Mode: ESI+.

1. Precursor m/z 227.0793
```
55.055 : 221 (C4H7+)
86.097 : 796
96.006 : 230 (C2H3NNaO2+)
101.060 : 365 (C5H9O2+)
109.101 : 244
116.071 : 999 (C5H10NO2+)
123.081 : 244 (C8H11O+)
126.055 : 667 (C6H8NO2+)
136.076 : 478 (C8H10NO+)
151.112 : 258
164.071 : 249 (C9H10NO2+)
182.082 : 307 (C10H11N2Na+•)
210.053 : 234 (C11H9NNaO2+)
227.079 : 557 (C11H12N2NaO2+ (precursor))
```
Tentatively Tryptophan, NC(Cc1c[nH]c2ccccc12)C(=O)O or a related isomer (C11H12N2O2, [M+Na]+). This scan alone may not settle the call. Eluted at 1.1 min.
Possible structures for C11H12N2O2 [M+Na]+ (probability): Tryptophan, NC(Cc1c[nH]c2ccccc12)C(=O)O (36%); not listed (64%)

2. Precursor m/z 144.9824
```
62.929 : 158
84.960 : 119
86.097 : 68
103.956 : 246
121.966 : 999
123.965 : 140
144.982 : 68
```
Reads as inorganic or metal-containing ion. Eluted at 1.0 min.

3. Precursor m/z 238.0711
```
84.045 : 231 (C4H6NO+)
89.060 : 473
114.055 : 529 (C5H8NO2+)
133.086 : 223
142.050 : 999 (C6H8NO3+)
143.053 : 88
163.075 : 47 (C10H11O2+)
164.071 : 173 (C9H10NO2+)
170.045 : 56 (C7H8NO4+)
192.066 : 97 (C10H10NO3+)
238.071 : 73 (C11H12NO5+ (precursor))
```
[M+H]+ of C11H11NO5; best candidate, uncertain: O=C(CN1C(=O)CCC1C(=O)O)c1ccco1. Class: Carboxylic acids and derivatives. Eluted at 1.2 min.
Possible structures for C11H11NO5 [M+H]+ (probability): O=C(CN1C(=O)CCC1C(=O)O)c1ccco1 (67%); not listed (33%)

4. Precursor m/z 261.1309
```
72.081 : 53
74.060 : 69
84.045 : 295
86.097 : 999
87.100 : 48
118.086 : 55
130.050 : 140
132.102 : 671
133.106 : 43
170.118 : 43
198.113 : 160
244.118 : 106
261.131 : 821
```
By mass alone: 132.102 C6H14NO2+, 118.086 C5H12NO2+, 86.097 C5H12N+, 84.045 C4H6NO+, 74.060 C3H8NO+, 72.081 C4H10N+. Often a marker: 86.097 (leucine or isoleucine immonium), 84.045 (glutamate or glutamine fragment); isomers are possible. Eluted at 1.1 min.

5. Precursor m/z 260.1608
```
81.034 : 44 (C5H5O+)
99.044 : 67 (C5H7O2+)
100.076 : 99 (C5H10NO+)
101.060 : 221 (C5H9O2+)
109.029 : 38 (C6H5O2+)
113.060 : 41 (C6H9O2+)
116.071 : 44 (C5H10NO2+)
118.087 : 133 (C5H12NO2+)
125.096 : 72 (C8H13O+)
143.107 : 86 (C8H15O2+)
219.084 : 41
224.092 : 81
243.123 : 42
260.161 : 999 (C11H22N3O4+ (precursor))
```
The ion is C11H22N3O4+. This scan alone may not settle the call. Eluted at 1.0 min.

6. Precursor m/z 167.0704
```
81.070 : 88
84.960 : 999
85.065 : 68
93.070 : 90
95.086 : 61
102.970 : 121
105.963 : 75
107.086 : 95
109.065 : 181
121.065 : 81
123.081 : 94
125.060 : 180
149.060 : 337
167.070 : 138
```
Likely formula C9H10O3 ([M+H]+, ion C9H11O3+). Much of the strong signal is not assigned to this ion. Eluted at 1.2 min.

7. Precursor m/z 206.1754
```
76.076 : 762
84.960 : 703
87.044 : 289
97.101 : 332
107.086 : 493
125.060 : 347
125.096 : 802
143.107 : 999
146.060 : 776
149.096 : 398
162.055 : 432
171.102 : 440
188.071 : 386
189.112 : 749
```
Best ion formula, uncertain: C10H24NO3+. Eluted at 1.0 min.

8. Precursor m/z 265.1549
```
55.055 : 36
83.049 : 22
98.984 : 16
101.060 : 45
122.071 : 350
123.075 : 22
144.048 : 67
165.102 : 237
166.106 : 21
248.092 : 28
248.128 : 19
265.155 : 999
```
The ion is C14H21N2O3+. This scan alone may not settle the call. Eluted at 1.0 min.

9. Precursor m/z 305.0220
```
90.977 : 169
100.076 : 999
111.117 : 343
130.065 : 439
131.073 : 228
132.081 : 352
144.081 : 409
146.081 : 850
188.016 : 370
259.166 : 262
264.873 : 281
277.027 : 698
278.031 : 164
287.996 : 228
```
Probably not a sample metabolite as such: iron adduct ion, FeC12H13N2O4+. This scan alone may not settle the call. Eluted at 1.2 min.

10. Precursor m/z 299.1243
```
87.044 : 378 (C4H7O2+)
89.060 : 192 (C4H9O2+)
133.086 : 114 (C6H13O3+)
178.087 : 288 (C10H12NO2+)
194.082 : 491 (C10H12NO3+)
196.098 : 121 (C10H14NO3+)
204.066 : 95 (C11H10NO3+)
221.092 : 393 (C11H13N2O3+)
222.076 : 999 (C11H12NO4+)
223.080 : 144
236.092 : 217 (C12H14NO4+)
239.103 : 358 (C11H15N2O4+)
246.076 : 447 (C13H12NO4+)
264.087 : 798 (C13H14NO5+)
```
Best ion formula, uncertain: C13H19N2O6+. Eluted at 1.0 min.
Possible structures for C13H15NO6 [M+NH4]+ (probability): O=C(O)CCc1cc(O)c2n(c1=O)C(C(=O)O)CCC2 (16%); not listed (84%)

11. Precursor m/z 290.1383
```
70.065 : 25 (C4H8N+)
74.060 : 33 (C3H8NO+)
86.097 : 43 (C5H12N+)
109.065 : 22 (C7H9O+)
113.060 : 21 (C6H9O2+)
130.086 : 21 (C6H12NO2+)
152.071 : 44 (C8H10NO2+)
159.077 : 25
169.086 : 31 (C9H13O3+)
209.118 : 22 (C12H17O3+)
248.900 : 33
275.115 : 329 (C15H17NO4+•)
276.119 : 60
290.139 : 999 (C16H20NO4+ (precursor))
```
Best ion formula, uncertain: C16H20NO4+. Eluted at 1.2 min.

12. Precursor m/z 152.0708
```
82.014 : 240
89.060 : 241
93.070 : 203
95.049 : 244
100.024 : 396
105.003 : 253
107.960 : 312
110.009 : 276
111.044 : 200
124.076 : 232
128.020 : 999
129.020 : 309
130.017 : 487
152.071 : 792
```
Likely formula C8H9NO2 ([M+H]+, ion C8H10NO2+). Much of the strong signal is not assigned to this ion. Eluted at 1.0 min.

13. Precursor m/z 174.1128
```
86.060 : 51 (C4H8NO+)
93.070 : 53 (C7H9+)
97.065 : 66 (C6H9O+)
100.076 : 999 (C5H10NO+)
101.079 : 79
111.081 : 52 (C7H11O+)
118.065 : 282
125.003 : 65
130.065 : 147
139.076 : 58 (C8H11O2+)
150.975 : 40
157.076 : 406
158.060 : 128
174.112 : 50 (C8H16NO3+ (precursor))
```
Likely formula C8H15NO3 ([M+H]+, ion C8H16NO3+). Eluted at 1.0 min.

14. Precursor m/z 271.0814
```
84.960 : 352
87.044 : 999 (C4H7O2+)
116.071 : 370
151.039 : 424 (C8H7O3+)
165.055 : 869 (C9H9O3+)
174.901 : 289
179.071 : 392 (C10H11O3+)
183.066 : 559 (C9H11O4+)
192.911 : 465
207.065 : 377 (C11H11O4+)
225.076 : 422 (C11H13O5+)
235.060 : 445 (C12H11O5+)
248.901 : 534
253.071 : 424 (C12H13O6+)
```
Likely formula C12H14O7 ([M+H]+, ion C12H15O7+). This scan alone may not settle the call. Eluted at 1.0 min.

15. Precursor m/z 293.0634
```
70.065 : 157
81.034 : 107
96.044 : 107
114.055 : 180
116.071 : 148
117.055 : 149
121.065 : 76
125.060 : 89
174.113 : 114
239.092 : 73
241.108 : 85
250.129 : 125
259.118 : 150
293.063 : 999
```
By mass alone: 125.060 C7H9O2+, 121.065 C8H9O+, 117.055 C5H9O3+, 116.071 C5H10NO2+, 114.055 C5H8NO2+, 96.044 C5H6NO+, 81.034 C5H5O+, 70.065 C4H8N+. Often a marker: 70.065 (proline immonium); isomers are possible. Eluted at 1.0 min.

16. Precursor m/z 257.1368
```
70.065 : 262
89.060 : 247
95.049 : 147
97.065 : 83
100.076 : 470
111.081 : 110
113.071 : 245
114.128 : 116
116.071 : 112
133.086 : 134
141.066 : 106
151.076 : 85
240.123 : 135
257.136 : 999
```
By mass alone: 133.086 C6H13O3+, 114.128 C7H16N+, 113.071 C5H9N2O+, 111.081 C7H11O+, 100.076 C5H10NO+, 97.065 C6H9O+, 95.049 C6H7O+, 89.060 C4H9O2+, 70.065 C4H8N+. Often a marker: 133.086 (polyethylene glycol unit), 89.060 (polyethylene glycol unit), 70.065 (proline immonium); isomers are possible. Eluted at 1.0 min.

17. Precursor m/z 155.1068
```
67.055 : 160 (C5H7+)
72.937 : 425
81.070 : 155 (C6H9+)
93.070 : 169 (C7H9+)
95.049 : 270 (C6H7O+)
95.086 : 259 (C7H11+)
97.065 : 273 (C6H9O+)
109.065 : 213 (C7H9O+)
109.101 : 158 (C8H13+)
111.081 : 177 (C7H11O+)
113.964 : 999
131.974 : 243
139.076 : 153 (C8H11O2+)
155.107 : 177 (C9H15O2+ (precursor))
```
Likely formula C9H14O2 ([M+H]+, ion C9H15O2+). Eluted at 1.1 min.
Possible structures for C9H14O2 [M+H]+ (probability): 4-methyloct-3-ene-2,7-dione, CC(=O)C=C(C)CCC(C)=O (6%); 3-methyloct-3-ene-2,7-dione, CC(=O)CCC=C(C)C(C)=O (6%); not listed (88%)

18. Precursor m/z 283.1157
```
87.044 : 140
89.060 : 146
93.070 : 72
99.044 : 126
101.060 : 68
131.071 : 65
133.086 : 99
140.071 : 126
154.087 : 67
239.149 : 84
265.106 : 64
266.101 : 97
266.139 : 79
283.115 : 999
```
Neutral losses: H2O to 265.106. By mass alone: 154.087 C8H12NO2+, 140.071 C7H10NO2+, 133.086 C6H13O3+, 131.071 C6H11O3+, 101.060 C5H9O2+, 99.044 C5H7O2+, 93.070 C7H9+, 89.060 C4H9O2+, 87.044 C4H7O2+. Often a marker: 133.086 (polyethylene glycol unit), 89.060 (polyethylene glycol unit); isomers are possible. Eluted at 0.9 min.

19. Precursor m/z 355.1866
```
55.055 : 70 (C4H7+)
59.023 : 51
75.886 : 55
84.081 : 108 (C5H10N+)
101.060 : 171 (C5H9O2+)
116.080 : 61
125.071 : 225 (C6H9N2O+)
131.933 : 56
225.123 : 304 (C11H17N2O3+)
275.272 : 64
300.914 : 79
321.170 : 94
344.219 : 75
355.187 : 999 (C17H27N2O6+ (precursor))
```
Best ion formula, uncertain: C17H27N2O6+. Eluted at 1.1 min.
Possible structures for C17H26N2O6 [M+H]+ (probability): CCOC(=O)CC1(C)OCC(COCCC#N)(COCCC#N)CO1 (17%); not listed (83%)

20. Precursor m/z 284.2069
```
89.060 : 978 (C4H9O2+)
90.063 : 69
98.060 : 67
114.066 : 139
133.086 : 641 (C6H13O3+)
134.090 : 66
144.102 : 97
151.097 : 64 (C6H15O4+)
160.076 : 69
177.113 : 122
197.129 : 56
206.888 : 55
239.149 : 999 (C10H23O6+)
240.152 : 117
```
[M+NH4]+ of C12H26O6; best candidate, uncertain: 3,6,9,12,15-Pentaoxaheptadecan-1-ol, CCOCCOCCOCCOCCOCCO. Class: Organooxygen compounds. Eluted at 1.1 min.
Possible structures for C12H26O6 [M+NH4]+ (probability): 3,6,9,12,15-Pentaoxaheptadecan-1-ol, CCOCCOCCOCCOCCOCCO (52%); not listed (48%)

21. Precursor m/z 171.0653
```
71.050 : 185 (C4H7O+)
93.070 : 148 (C7H9+)
97.065 : 999 (C6H9O+)
109.065 : 173 (C7H9O+)
111.044 : 854 (C6H7O2+)
111.081 : 194
125.060 : 963 (C7H9O2+)
125.096 : 175
126.092 : 610
130.967 : 385
148.977 : 654
153.055 : 201 (C8H9O3+)
153.091 : 174
154.086 : 764
```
Likely formula C8H10O4 ([M+H]+, ion C8H11O4+). Eluted at 1.0 min.

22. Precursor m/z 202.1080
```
83.049 : 285 (C5H7O+)
101.060 : 526 (C5H9O2+)
109.065 : 347 (C7H9O+)
111.044 : 739 (C6H7O2+)
121.065 : 574 (C8H9O+)
123.081 : 421 (C8H11O+)
125.060 : 704 (C7H9O2+)
129.055 : 438 (C6H9O3+)
132.970 : 258
139.076 : 370 (C8H11O2+)
149.060 : 745 (C9H9O2+)
167.070 : 651 (C9H11O3+)
169.086 : 347
185.081 : 999 (C9H13O4+)
```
Likely formula C9H12O4 ([M+NH4]+, ion C9H16NO4+). Eluted at 1.1 min.
Possible structures for C9H12O4 [M+NH4]+ (probability): CC1(C2CCC(=O)O2)CCC(=O)O1 (in silico) (11%); not listed (89%)

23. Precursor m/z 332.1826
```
72.081 : 284 (C4H10N+)
86.097 : 84 (C5H12N+)
118.086 : 42 (C5H12NO2+)
127.087 : 110 (C6H11N2O+)
142.087 : 87 (C7H12NO2+)
149.060 : 372 (C9H9O2+)
169.097 : 50 (C8H13N2O2+)
187.108 : 999 (C8H15N2O3+)
188.112 : 75
215.103 : 172 (C9H15N2O4+)
```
Tentatively Asp-Val-Val, CC(C)C(NC(=O)C(NC(=O)C(N)CC(=O)O)C(C)C)C(=O)O or a related isomer (C14H25N3O6, [M+H]+). Class: Polypeptides. Eluted at 1.1 min.
Possible structures for C14H25N3O6 [M+H]+ (probability): Asp-Val-Val, CC(C)C(NC(=O)C(NC(=O)C(N)CC(=O)O)C(C)C)C(=O)O (61%); not listed (39%)

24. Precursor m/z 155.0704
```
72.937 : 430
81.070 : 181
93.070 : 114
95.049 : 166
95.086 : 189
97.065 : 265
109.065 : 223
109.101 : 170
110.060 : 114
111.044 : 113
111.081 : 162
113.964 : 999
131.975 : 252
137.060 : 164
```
The ion is C8H11O3+. Eluted at 1.1 min.

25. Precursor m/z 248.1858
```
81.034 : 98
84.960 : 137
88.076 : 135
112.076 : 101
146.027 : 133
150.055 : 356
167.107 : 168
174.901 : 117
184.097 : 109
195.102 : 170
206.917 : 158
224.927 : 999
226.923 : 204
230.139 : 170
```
Best ion formula, uncertain: C12H26NO4+. Much of the strong signal is not assigned to this ion. Eluted at 1.0 min.

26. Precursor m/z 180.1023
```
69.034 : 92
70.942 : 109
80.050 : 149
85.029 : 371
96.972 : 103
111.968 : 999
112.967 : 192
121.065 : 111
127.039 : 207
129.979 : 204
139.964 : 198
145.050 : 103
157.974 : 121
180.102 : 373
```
By mass alone: 121.065 C8H9O+, 85.029 C4H5O2+, 80.050 C5H6N+, 69.034 C4H5O+. Eluted at 1.0 min.

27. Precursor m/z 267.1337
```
55.055 : 188 (C4H7+)
74.060 : 106 (C3H8NO+)
83.049 : 71 (C5H7O+)
101.060 : 272 (C5H9O2+)
111.985 : 121
113.964 : 434
120.081 : 57 (C8H10N+)
125.071 : 104 (C6H9N2O+)
131.974 : 64
141.000 : 108
166.086 : 91 (C9H12NO2+)
167.082 : 852 (C8H11N2O2+)
168.085 : 101
267.133 : 999 (C13H19N2O4+ (precursor))
```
Best ion formula, uncertain: C13H19N2O4+. Eluted at 1.2 min.

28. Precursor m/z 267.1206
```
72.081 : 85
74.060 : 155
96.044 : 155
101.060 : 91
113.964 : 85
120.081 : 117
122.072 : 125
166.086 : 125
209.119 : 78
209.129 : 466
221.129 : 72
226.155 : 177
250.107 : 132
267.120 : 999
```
By mass alone: 122.072 C6H8N3+, 120.081 C8H10N+, 101.060 C5H9O2+, 96.044 C5H6NO+, 74.060 C3H8NO+, 72.081 C4H10N+. Often a marker: 120.081 (phenylalanine immonium); isomers are possible. Eluted at 1.1 min.

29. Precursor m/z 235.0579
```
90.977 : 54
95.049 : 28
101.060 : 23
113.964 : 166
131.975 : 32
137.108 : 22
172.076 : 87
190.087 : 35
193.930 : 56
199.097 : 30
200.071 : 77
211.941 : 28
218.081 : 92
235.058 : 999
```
Best ion formula, uncertain: C10H12NaO5+. This scan alone may not settle the call. Eluted at 1.0 min.

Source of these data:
Source: Homo sapiens
MS platform: Q Exactive
Study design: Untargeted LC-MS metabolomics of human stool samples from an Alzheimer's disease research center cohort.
Run details: material: stool
Study: U19 Stanford ADRC Samples
Accession: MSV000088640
